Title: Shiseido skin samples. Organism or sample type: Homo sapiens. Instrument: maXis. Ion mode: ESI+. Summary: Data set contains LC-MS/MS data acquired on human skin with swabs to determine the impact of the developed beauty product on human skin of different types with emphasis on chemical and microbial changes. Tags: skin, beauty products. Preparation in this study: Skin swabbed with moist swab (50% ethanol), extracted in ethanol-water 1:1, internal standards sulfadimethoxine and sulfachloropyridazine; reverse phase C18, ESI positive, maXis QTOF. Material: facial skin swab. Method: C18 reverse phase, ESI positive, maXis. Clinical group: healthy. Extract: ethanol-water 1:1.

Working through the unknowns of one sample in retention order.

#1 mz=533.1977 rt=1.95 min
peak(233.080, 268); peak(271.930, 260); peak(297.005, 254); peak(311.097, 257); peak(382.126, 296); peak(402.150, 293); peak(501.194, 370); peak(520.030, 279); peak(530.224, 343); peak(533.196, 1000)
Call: Not annotated.

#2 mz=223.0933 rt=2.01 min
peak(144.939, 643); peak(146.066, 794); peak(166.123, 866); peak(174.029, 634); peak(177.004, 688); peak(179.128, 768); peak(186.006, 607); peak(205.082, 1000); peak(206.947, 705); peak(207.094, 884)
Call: Precursor loses H2O to 205.082.

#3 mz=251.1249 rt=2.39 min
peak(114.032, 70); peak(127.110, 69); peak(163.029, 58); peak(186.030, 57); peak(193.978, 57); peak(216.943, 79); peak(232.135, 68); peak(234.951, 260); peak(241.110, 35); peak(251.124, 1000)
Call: Best ion formula, uncertain: C12H20NaO4+. A better scan would help confirm this.

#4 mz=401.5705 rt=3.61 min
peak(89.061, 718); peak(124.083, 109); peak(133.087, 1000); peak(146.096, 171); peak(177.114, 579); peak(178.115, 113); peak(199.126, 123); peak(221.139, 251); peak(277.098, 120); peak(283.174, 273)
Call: By mass alone: 89.061 C4H9O2+. Possible markers: 89.061 (polyethylene glycol unit).

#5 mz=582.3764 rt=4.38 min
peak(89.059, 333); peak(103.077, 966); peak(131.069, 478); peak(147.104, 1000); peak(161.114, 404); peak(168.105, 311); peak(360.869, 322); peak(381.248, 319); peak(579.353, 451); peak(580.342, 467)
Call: By mass alone: 103.077 C5H11O2+, 89.059 C4H9O2+. Possible markers: 89.059 (polyethylene glycol unit).

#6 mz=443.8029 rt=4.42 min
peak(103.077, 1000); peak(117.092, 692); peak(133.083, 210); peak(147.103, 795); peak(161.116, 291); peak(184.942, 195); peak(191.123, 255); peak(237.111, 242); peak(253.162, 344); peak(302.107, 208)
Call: No annotation.

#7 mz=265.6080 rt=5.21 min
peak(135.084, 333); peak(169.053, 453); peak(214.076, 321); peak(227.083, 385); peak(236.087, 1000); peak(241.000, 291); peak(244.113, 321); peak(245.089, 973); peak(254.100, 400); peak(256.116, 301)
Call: No confident match or formula.

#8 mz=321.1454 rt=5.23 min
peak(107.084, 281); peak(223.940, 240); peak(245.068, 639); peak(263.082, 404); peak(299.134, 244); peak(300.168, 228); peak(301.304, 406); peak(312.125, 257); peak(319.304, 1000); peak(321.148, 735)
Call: Not annotated.

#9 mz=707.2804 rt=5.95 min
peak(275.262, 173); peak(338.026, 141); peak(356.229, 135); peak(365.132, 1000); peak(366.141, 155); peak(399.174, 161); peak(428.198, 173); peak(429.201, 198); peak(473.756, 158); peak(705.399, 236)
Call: Tentatively Di(propylene glycol) dibenzoate, CC(COCC(C)OC(=O)c1ccccc1)OC(=O)c1ccccc1 or a related isomer (C20H22O5, [2M+Na]+). This ion alone may not settle the call. Confidence 0.68.
Assigned peaks: 429.201 = C26H30NaO4+

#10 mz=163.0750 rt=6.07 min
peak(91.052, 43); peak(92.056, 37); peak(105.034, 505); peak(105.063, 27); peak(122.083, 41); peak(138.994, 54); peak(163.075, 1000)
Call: C10H11O2+; most likely C10H10O2 as [M+H]+. No structure assigned. Confidence 0.71.
Chance of each structure for C10H10O2 [M+H]+: 22% 3-methyl-2,4-benzodioxepine, CC1OC=c2ccccc2=CO1; 12% Allyl benzoate, C=CCOC(=O)c1ccccc1; 11% 1-(7-methoxycyclohepta-1,3,4,6-tetraen-1-yl)ethanone, COC1=CC=C=CC=C1C(C)=O; 55% not listed
Assigned peaks: 163.075 = precursor; 105.034 = C7H5O+ (loss of C3H6O)

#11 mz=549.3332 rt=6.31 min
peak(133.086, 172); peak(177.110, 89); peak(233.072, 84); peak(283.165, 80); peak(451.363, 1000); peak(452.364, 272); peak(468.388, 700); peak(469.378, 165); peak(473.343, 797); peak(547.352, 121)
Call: Precursor loses SO3 to 469.378.

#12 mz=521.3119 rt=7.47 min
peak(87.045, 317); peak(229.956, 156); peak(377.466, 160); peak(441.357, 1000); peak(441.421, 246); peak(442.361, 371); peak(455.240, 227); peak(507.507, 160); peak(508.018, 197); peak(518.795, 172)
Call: Precursor loses SO3 to 441.357. By mass alone: 87.045 C4H7O2+.
